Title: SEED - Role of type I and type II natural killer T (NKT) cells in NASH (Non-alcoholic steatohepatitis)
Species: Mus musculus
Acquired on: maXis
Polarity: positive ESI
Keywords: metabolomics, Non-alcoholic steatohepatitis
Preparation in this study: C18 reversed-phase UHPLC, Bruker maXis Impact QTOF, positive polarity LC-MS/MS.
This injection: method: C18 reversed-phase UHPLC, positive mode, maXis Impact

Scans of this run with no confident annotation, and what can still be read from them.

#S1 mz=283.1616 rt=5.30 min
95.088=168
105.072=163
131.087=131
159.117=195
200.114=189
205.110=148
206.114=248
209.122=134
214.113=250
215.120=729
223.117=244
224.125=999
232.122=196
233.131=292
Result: Not annotated.

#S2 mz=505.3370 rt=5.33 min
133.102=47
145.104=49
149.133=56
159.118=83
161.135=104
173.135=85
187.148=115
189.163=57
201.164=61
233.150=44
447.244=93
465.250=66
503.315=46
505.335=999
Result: Small ions: 149.133 C11H17+, 133.102 C10H13+.

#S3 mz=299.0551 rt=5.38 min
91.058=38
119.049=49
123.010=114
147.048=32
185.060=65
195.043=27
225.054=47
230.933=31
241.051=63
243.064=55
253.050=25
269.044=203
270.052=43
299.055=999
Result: The ion is C16H11O6+. This scan alone may not settle the call.

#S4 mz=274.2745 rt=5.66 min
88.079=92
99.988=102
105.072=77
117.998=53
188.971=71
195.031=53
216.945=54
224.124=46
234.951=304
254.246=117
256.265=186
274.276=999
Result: The ion is C16H36NO2+.

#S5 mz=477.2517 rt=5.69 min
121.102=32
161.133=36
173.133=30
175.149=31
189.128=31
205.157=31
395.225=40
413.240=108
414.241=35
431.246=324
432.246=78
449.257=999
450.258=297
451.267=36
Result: Precursor loses CO to 449.257, CH2O2 to 431.246.

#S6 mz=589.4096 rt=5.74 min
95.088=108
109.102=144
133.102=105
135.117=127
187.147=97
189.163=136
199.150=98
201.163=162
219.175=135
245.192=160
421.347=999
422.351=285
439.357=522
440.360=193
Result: Small ions: 135.117 C10H15+, 133.102 C10H13+.

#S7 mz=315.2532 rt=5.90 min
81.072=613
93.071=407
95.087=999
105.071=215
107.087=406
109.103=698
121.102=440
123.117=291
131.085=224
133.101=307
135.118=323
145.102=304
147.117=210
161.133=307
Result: Likely formula C18H34O4 ([M+H]+, ion C18H35O4+).
Ranked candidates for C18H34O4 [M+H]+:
  18-hydroxy-(9,10)-epoxy-octadecanoate, O=C(O)CCCCCCCC1OC1CCCCCCCCO 0.11
  something else 0.89
Assigned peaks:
  m/z 93.071 C7H9+
  m/z 105.071 C8H9+
  m/z 121.102 C9H13+
  m/z 123.117 C9H15+
  m/z 133.101 C10H13+
  m/z 135.118 C10H15+
  m/z 145.102 C11H13+
  m/z 147.117 C11H15+
  m/z 161.133 C12H17+

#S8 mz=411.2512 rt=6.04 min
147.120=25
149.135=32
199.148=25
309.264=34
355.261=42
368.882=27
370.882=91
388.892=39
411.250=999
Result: Ion formula probably C24H36NaO4+. This scan alone may not settle the call.

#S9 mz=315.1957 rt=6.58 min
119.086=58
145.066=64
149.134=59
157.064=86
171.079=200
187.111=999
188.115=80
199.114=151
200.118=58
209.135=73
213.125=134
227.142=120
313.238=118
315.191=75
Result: The ion is C20H27O3+. This scan alone may not settle the call.

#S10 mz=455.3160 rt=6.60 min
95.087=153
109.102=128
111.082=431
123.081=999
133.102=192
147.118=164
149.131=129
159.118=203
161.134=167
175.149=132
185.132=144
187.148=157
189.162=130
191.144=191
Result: Likely formula C29H42O4 ([M+H]+, ion C29H43O4+).
Assigned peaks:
  m/z 95.087 C7H11+
  m/z 109.102 C8H13+
  m/z 111.082 C7H11O+
  m/z 123.081 C8H11O+
  m/z 133.102 C10H13+
  m/z 147.118 C11H15+
  m/z 159.118 C12H15+
  m/z 161.134 C12H17+
  m/z 175.149 C13H19+
  m/z 185.132 C14H17+
  m/z 187.148 C14H19+
  m/z 191.144 C13H19O+

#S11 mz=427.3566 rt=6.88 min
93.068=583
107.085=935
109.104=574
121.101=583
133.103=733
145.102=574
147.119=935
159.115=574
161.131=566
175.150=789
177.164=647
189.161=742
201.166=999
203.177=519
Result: The ion is C29H47O2+. This scan alone may not settle the call.

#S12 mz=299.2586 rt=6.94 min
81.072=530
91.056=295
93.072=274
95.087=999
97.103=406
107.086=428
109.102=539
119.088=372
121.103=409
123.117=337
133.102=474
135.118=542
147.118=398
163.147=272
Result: The ion is C18H35O3+.

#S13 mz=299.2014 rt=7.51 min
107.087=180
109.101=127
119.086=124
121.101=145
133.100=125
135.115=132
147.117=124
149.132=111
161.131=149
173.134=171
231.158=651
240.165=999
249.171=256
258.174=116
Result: Small ions: 147.117 C11H15+, 121.101 C9H13+, 119.086 C9H11+, 109.101 C8H13+, 107.087 C8H11+.

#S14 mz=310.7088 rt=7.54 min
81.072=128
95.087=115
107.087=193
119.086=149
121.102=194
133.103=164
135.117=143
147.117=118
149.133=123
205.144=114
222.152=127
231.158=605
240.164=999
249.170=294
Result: Small ions: 107.087 C8H11+.

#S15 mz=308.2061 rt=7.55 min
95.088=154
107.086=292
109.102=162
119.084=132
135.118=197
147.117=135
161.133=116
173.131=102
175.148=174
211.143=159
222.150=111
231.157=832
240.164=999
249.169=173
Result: Small ions: 161.133 C12H17+, 147.117 C11H15+, 109.102 C8H13+, 107.086 C8H11+.

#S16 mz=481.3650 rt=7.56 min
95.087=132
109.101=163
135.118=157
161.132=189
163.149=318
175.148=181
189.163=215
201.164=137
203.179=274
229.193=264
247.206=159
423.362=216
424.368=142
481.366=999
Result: Likely formula C30H50O3 ([M+Na]+, ion C30H50NaO3+).
Assigned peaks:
  m/z 95.087 C7H11+
  m/z 109.101 C8H13+
  m/z 135.118 C10H15+
  m/z 163.149 C12H19+
  m/z 175.148 C13H19+
  m/z 201.164 C15H21+
  m/z 247.206 C17H27O+
  m/z 424.368 C28H49NaO+•
  m/z 481.366 precursor

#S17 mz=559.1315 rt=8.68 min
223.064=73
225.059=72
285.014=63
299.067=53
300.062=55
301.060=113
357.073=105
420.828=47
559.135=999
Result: Likely siloxane background ion. This scan alone may not settle the call.

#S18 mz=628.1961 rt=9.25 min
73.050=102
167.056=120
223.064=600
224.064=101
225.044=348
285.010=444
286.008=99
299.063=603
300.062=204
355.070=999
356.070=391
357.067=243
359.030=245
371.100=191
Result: Likely siloxane background ion.

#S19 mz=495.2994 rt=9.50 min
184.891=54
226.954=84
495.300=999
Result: Ion formula probably C33H39N2O2+. This scan alone may not settle the call.

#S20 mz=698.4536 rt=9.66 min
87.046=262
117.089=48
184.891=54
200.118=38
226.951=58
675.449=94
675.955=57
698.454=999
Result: Likely siloxane background ion. This scan alone may not settle the call.

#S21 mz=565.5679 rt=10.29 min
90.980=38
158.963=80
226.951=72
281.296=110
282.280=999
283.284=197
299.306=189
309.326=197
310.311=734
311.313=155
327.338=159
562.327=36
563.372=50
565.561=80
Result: [M+H]+ of C36H72N2O2; probably N-[2-(hexadecanoylamino)ethyl]octadecanamide, CCCCCCCCCCCCCCCCCC(=O)NCCNC(=O)CCCCCCCCCCCCCCC or a near isomer. Likely class: Fatty Acyls.
Ranked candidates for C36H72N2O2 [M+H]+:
  N-[2-(hexadecanoylamino)ethyl]octadecanamide, CCCCCCCCCCCCCCCCCC(=O)NCCNC(=O)CCCCCCCCCCCCCCC 0.73
  something else 0.27
Assigned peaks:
  m/z 281.296 C18H37N2+
  m/z 282.280 C18H36NO+
  m/z 299.306 C18H39N2O+
  m/z 309.326 C20H41N2+
  m/z 310.311 C20H40NO+
  m/z 327.338 C20H43N2O+

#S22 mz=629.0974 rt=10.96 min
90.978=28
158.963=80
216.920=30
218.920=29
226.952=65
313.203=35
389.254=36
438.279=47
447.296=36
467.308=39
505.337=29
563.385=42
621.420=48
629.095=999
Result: Likely inorganic or metal-containing ion. This scan alone may not settle the call.

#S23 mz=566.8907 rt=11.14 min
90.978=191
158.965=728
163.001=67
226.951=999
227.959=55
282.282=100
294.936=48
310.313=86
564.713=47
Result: Likely inorganic or metal-containing ion.

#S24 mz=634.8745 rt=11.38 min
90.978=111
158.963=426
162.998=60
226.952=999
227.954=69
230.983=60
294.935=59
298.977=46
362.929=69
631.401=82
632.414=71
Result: Likely inorganic or metal-containing ion.

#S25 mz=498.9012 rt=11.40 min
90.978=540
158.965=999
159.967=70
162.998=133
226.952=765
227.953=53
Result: Probably not a sample metabolite as such: salt cluster ion, C7H3O10F6Na6+.

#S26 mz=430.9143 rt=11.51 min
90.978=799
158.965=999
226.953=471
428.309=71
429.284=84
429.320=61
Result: Probably not a sample metabolite as such: salt cluster ion, C6H6O12Na7+.

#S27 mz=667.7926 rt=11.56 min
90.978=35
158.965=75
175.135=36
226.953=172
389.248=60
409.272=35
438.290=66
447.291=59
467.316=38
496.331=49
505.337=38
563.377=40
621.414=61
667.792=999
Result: Likely inorganic or metal-containing ion. This scan alone may not settle the call.

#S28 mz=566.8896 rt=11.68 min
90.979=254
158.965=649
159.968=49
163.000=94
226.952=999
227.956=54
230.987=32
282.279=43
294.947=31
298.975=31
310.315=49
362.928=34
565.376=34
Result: Likely inorganic or metal-containing ion.

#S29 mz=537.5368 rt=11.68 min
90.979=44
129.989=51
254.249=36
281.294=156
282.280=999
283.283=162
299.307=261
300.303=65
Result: Tentatively N-[2-(hexadecanoylamino)ethyl]hexadecanamide, CCCCCCCCCCCCCCCC(=O)NCCNC(=O)CCCCCCCCCCCCCCC or a related isomer (C34H68N2O2, [M+H]+). Likely class: Fatty Acyls.
Ranked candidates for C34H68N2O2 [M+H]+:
  N-[2-(hexadecanoylamino)ethyl]hexadecanamide, CCCCCCCCCCCCCCCC(=O)NCCNC(=O)CCCCCCCCCCCCCCC 0.68
  something else 0.32
Assigned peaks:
  m/z 282.280 C18H36NO+
  m/z 299.307 C18H39N2O+
